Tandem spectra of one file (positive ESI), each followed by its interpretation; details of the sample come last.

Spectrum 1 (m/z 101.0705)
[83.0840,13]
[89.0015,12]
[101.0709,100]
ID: Tentative composition C4H9N2O+. tR 9.3 min.

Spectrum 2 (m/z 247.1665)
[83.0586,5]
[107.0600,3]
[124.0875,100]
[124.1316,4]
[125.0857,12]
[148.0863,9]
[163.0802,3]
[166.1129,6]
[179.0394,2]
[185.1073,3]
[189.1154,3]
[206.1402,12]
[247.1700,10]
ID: Tentative composition C12H19N6+. tR 10.0 min.
Assigned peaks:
- 206.1402 C10H16N5+ (C2H3N lost)
- 148.0863 C8H10N3+ (C4H9N3 lost)
- 124.0875 C6H10N3+ (C6H9N3 lost)

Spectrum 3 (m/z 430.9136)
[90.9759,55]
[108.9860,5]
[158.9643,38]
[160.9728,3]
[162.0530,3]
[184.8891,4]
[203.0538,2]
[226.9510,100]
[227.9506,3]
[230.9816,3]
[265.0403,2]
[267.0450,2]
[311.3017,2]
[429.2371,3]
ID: Likely inorganic or metal-containing ion. tR 10.0 min.

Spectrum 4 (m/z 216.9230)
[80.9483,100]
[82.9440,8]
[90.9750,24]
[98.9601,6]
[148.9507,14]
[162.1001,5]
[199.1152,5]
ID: Probably not a sample metabolite as such: salt cluster ion, C2O2ClF3Na3+. tR 9.9 min.

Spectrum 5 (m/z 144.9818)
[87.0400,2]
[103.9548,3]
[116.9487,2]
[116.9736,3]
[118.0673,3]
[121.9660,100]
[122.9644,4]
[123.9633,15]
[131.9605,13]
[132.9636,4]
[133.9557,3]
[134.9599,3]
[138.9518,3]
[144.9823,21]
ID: Likely inorganic or metal-containing ion. tR 9.6 min.

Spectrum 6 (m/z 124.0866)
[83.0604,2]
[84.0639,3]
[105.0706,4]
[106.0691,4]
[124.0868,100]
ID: Ion formula C6H10N3+; adduct and structure open. tR 9.4 min.

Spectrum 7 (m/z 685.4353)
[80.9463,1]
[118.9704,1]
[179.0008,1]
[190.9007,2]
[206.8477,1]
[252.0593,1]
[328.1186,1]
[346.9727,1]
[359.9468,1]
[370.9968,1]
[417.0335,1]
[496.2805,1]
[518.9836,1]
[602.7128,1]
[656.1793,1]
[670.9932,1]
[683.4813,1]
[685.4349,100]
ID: Tentative composition C42H63NaO4P+. A better scan would help confirm this. tR 9.5 min.

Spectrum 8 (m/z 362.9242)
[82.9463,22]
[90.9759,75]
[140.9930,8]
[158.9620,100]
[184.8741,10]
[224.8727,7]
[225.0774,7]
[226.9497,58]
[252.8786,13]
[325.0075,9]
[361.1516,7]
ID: Likely inorganic or metal-containing ion. tR 9.9 min.

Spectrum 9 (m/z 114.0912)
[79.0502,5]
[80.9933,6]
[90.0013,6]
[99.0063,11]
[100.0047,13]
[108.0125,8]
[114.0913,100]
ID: Tentative composition C6H12NO+. A better scan would help confirm this. tR 9.4 min.

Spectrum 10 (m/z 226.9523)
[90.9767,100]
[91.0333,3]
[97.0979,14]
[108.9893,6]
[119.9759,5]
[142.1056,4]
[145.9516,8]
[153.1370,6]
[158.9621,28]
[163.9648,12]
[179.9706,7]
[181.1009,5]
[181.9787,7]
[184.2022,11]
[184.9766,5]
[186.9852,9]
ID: Likely inorganic or metal-containing ion. tR 9.9 min.

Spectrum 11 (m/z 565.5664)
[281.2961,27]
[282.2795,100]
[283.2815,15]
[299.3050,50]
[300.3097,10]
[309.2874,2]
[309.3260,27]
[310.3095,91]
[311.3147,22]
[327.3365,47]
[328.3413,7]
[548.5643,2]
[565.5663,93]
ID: Likely N-[2-(hexadecanoylamino)ethyl]octadecanamide, CCCCCCCCCCCCCCCCCC(=O)NCCNC(=O)CCCCCCCCCCCCCCC or a close isomer (C36H72N2O2, [M+H]+). Class: Fatty Acyls. tR 9.5 min.
Chance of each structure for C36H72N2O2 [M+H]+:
- N-[2-(hexadecanoylamino)ethyl]octadecanamide, CCCCCCCCCCCCCCCCCC(=O)NCCNC(=O)CCCCCCCCCCCCCCC, p=0.73
- not listed, p=0.27
Assigned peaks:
- 565.5663 C36H73N2O2+ precursor
- 327.3365 C20H43N2O+
- 310.3095 C20H40NO+
- 309.3260 C20H41N2+
- 299.3050 C18H39N2O+
- 282.2795 C18H36NO+
- 281.2961 C18H37N2+

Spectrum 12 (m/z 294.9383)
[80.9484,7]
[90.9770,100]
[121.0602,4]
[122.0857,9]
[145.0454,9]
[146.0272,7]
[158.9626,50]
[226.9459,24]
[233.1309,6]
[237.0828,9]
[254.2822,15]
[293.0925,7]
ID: Likely inorganic or metal-containing ion. tR 9.9 min.

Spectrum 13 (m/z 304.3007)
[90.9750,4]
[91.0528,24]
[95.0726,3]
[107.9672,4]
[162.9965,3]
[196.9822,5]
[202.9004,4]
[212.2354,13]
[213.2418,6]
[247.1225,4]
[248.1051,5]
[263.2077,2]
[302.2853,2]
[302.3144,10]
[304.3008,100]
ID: Ion formula C21H38N+; adduct and structure open. A better scan would help confirm this. tR 10.0 min.

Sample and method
Organism listed for the study: Homo sapiens
MS platform: maXis
Run details: material: culture supernatant; medium: reinforced clostridial medium; strain: Propionibacterium acnes HL005PA3; setting: anaerobic; method: C18 reverse phase, positive ESI, maXis Impact HD; extract: SPE, 100% methanol elution
Project: HMP cultures full set
